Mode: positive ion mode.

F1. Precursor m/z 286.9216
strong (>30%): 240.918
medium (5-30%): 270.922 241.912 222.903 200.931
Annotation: Likely inorganic or metal-containing ion. This scan alone may not settle the call. (p = 0.75). RT 548 s.

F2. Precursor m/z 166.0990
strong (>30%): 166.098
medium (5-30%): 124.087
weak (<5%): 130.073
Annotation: C8H12N3O+; most likely C8H11N3O as [M+H]+. No structure assigned. This scan alone may not settle the call. (p = 0.87). RT 550 s.
Chance of each structure for C8H11N3O [M+H]+: N-(4,6-dimethylpyrimidin-2-yl)acetamide, CC(=O)Nc1nc(C)cc(C)n1: 0.05; 1-(4,6-dimethyl-1,3,5-triazin-2-yl)propan-2-one, CC(=O)Cc1nc(C)nc(C)n1: 0.04; CC(=O)Nc1cnc(C)nc1C (in silico): 0.03; none of these: 0.88

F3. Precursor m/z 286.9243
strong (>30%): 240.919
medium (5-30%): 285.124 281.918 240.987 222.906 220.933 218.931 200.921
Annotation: Likely inorganic or metal-containing ion. (p = 0.80). RT 551 s.

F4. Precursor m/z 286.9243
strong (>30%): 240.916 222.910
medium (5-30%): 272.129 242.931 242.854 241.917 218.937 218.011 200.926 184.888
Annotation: Likely inorganic or metal-containing ion. (p = 0.80). RT 555 s.

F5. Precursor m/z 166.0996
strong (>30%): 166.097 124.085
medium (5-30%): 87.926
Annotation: Composition C8H12N3O+; not identified further. This scan alone may not settle the call. RT 557 s.

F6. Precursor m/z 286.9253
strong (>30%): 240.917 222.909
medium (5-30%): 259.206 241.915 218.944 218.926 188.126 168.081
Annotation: Likely inorganic or metal-containing ion. This scan alone may not settle the call. (p = 0.77). RT 560 s.

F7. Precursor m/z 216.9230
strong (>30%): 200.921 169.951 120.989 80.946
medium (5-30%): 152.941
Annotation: Likely salt cluster ion: C2O2ClF3Na3+. This scan alone may not settle the call. (p = 0.94). RT 566 s.

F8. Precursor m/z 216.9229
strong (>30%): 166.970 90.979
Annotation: Likely salt cluster ion: C2O2ClF3Na3+. This scan alone may not settle the call. (p = 0.94). RT 567 s.

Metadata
Species: Homo sapiens
Instrument: maXis
Study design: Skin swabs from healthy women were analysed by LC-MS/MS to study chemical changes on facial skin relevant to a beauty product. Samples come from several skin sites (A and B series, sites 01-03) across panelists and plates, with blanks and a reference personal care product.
Extract: ethanol-water 1:1
Material: facial skin swab
Method: C18 reverse phase, ESI positive, maXis
Clinical group: healthy
Dataset: Shiseido skin samples
